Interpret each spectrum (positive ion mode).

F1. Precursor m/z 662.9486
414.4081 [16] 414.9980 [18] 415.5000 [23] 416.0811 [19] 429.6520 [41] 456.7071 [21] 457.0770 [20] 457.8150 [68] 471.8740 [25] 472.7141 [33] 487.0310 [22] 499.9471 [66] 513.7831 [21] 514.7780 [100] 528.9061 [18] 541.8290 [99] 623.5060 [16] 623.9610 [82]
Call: Reads as inorganic or metal-containing ion. (p = 0.65). Observed at 50.3 min.

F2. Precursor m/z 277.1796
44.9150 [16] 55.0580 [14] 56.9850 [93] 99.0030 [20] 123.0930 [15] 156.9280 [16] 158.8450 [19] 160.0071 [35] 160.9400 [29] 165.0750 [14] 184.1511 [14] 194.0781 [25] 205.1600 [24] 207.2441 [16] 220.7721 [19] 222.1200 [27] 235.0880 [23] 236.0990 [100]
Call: Best ion formula, uncertain: C17H25O3+. Another ion of the same compound would help confirm this. Much of the strong signal is not assigned to this ion. Observed at 50.3 min.

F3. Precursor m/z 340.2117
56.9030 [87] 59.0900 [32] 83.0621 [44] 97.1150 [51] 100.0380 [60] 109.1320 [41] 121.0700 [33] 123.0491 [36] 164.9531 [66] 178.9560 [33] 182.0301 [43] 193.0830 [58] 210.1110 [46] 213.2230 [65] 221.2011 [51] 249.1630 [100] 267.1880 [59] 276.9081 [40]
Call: Best ion formula, uncertain: C18H30NO5+. Observed at 50.3 min.

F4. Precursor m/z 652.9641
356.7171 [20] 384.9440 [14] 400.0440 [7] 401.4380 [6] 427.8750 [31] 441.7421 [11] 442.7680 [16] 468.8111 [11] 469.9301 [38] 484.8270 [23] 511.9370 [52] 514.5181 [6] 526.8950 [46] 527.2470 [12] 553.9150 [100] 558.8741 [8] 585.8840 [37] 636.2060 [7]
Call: Reads as inorganic or metal-containing ion. (p = 0.65). Observed at 50.3 min.

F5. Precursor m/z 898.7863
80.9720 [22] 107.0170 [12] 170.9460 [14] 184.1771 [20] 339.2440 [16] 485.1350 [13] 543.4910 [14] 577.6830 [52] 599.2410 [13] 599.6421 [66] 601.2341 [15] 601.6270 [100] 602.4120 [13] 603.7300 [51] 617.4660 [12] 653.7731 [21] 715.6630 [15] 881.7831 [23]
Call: The ion is C57H104NO6+. Observed at 50.3 min.

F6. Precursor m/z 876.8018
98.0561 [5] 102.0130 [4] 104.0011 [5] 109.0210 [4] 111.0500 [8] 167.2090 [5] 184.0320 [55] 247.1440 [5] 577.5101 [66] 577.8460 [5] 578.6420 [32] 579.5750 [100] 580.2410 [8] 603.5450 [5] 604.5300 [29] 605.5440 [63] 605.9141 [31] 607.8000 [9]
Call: Best ion formula, uncertain: C55H106NO6+. Observed at 50.3 min.

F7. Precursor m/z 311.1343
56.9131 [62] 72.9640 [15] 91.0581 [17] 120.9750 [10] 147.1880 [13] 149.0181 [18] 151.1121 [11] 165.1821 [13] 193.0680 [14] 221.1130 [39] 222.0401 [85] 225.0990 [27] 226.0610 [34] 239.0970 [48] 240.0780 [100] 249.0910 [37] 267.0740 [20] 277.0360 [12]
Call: Reads as siloxane background ion. This scan alone may not settle the call. (p = 0.93). Observed at 50.3 min.

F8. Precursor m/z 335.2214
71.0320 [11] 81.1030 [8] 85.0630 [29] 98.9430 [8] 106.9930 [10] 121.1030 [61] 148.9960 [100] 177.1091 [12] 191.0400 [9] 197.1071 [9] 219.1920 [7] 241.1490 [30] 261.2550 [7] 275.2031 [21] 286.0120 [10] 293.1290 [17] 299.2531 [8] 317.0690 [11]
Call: Best ion formula, uncertain: C20H31O4+. Observed at 50.3 min.

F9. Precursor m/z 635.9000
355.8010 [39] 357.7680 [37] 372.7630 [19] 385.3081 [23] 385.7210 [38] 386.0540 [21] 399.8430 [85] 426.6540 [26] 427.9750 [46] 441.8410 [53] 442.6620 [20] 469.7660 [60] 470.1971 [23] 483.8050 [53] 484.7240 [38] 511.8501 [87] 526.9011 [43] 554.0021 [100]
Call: Reads as inorganic or metal-containing ion. (p = 0.65). Observed at 50.3 min.

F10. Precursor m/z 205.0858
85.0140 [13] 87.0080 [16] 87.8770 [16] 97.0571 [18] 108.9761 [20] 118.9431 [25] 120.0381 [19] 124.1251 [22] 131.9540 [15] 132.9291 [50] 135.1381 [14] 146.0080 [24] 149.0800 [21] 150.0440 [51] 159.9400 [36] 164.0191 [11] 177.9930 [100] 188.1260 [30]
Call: No confident match or formula. Observed at 50.3 min.

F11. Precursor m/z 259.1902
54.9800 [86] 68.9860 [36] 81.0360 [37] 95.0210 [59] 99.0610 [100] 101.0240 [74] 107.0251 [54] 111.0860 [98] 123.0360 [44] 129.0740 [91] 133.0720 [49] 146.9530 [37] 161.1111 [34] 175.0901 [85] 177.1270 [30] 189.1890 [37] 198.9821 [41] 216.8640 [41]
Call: No annotation. Observed at 50.3 min.

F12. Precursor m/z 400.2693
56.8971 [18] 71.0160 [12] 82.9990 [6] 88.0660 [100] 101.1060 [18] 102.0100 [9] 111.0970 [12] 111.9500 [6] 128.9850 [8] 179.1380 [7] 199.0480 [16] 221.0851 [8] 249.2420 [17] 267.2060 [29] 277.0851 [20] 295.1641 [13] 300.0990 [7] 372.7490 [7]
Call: Best ion formula, uncertain: C21H38NO6+. This scan alone may not settle the call. Much of the strong signal is not assigned to this ion. Observed at 50.3 min.

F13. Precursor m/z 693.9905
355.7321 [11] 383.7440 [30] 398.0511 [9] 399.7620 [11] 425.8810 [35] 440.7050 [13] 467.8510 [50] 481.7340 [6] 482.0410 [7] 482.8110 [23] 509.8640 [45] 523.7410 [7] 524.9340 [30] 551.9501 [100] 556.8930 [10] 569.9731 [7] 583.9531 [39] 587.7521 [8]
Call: Reads as inorganic or metal-containing ion. (p = 0.65). Observed at 50.3 min.

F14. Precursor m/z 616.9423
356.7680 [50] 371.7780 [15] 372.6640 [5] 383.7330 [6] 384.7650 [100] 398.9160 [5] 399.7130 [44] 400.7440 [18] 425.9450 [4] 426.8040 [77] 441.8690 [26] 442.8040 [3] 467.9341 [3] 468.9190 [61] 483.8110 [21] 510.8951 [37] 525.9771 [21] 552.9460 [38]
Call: Reads as inorganic or metal-containing ion. (p = 0.65). Observed at 50.3 min.

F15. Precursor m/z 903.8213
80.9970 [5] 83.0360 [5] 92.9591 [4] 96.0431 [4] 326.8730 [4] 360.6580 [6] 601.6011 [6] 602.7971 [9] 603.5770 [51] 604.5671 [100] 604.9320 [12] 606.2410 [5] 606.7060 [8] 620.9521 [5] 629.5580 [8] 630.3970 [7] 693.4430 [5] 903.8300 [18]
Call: Best ion formula, uncertain: C57H108NO6+. What was isolated is the M+1 isotope of that ion. Observed at 50.3 min.

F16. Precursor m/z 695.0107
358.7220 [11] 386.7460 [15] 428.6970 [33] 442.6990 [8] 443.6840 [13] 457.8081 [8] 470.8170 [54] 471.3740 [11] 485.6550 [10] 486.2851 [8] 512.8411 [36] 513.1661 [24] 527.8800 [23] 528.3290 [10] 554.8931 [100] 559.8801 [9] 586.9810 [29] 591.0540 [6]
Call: Reads as inorganic or metal-containing ion. (p = 0.65). Observed at 50.3 min.

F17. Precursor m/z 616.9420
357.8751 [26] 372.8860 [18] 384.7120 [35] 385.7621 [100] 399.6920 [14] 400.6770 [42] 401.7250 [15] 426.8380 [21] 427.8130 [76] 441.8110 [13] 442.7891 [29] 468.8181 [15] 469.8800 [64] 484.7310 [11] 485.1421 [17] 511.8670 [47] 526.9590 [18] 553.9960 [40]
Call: Reads as inorganic or metal-containing ion. (p = 0.65). Observed at 50.3 min.

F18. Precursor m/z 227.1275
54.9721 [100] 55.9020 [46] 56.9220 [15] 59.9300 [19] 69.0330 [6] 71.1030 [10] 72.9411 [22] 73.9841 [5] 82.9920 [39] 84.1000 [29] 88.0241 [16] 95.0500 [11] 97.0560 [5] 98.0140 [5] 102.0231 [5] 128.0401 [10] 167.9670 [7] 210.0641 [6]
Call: The ion is C12H19O4+. This scan alone may not settle the call. Much of the strong signal is not assigned to this ion. Observed at 50.3 min.

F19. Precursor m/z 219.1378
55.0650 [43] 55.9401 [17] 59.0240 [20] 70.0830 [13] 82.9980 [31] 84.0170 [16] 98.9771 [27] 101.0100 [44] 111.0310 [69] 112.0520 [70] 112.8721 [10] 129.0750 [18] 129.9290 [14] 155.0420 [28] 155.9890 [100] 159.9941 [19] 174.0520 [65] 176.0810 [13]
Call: Best ion formula, uncertain: C14H19O2+. Much of the strong signal is not assigned to this ion. Observed at 50.3 min.

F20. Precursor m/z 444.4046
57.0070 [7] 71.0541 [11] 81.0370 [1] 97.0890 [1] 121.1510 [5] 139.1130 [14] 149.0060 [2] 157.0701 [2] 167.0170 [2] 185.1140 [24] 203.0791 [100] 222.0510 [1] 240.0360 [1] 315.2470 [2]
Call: The ion is C26H54NO4+. This scan alone may not settle the call. Much of the strong signal is not assigned to this ion. Observed at 50.3 min.

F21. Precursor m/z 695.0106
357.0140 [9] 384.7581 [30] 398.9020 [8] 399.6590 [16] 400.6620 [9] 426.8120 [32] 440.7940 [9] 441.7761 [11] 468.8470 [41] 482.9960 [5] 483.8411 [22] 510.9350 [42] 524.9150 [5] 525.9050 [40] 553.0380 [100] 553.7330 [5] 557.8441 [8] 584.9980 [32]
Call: Reads as inorganic or metal-containing ion. (p = 0.65). Observed at 50.3 min.

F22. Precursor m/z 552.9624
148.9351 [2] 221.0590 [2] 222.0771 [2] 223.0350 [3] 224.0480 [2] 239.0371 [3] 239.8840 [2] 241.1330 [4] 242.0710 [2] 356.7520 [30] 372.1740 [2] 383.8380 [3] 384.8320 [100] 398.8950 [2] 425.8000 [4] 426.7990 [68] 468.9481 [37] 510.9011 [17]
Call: Reads as inorganic or metal-containing ion. (p = 0.65). Observed at 50.3 min.

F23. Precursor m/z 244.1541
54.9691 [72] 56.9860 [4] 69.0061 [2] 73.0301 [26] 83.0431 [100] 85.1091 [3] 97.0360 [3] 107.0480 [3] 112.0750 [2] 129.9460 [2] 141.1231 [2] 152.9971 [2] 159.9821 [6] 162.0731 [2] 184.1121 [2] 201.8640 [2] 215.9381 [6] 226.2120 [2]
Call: The ion is C12H22NO4+. This scan alone may not settle the call. Much of the strong signal is not assigned to this ion. Observed at 50.3 min.

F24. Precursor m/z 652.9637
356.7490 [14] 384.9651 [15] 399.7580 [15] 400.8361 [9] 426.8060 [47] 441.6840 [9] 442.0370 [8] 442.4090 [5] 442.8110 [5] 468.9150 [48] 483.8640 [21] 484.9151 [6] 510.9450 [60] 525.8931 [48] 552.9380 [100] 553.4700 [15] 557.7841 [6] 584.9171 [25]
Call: Reads as inorganic or metal-containing ion. (p = 0.65). Observed at 50.3 min.

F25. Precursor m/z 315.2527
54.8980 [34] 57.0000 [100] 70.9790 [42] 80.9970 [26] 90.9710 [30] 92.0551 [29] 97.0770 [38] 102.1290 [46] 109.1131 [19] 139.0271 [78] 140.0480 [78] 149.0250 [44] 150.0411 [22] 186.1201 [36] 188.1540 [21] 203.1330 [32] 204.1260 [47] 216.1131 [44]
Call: Best ion formula, uncertain: C18H35O4+. This scan alone may not settle the call. Much of the strong signal is not assigned to this ion. Observed at 50.3 min.

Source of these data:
Organism or sample type: Homo sapiens
Instrument: Orbitrap Eclipse
Preparation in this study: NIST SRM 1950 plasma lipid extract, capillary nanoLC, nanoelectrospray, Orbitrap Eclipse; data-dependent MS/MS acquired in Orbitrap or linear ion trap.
Method: MS/MS in quadrupole linear ion trap
Material: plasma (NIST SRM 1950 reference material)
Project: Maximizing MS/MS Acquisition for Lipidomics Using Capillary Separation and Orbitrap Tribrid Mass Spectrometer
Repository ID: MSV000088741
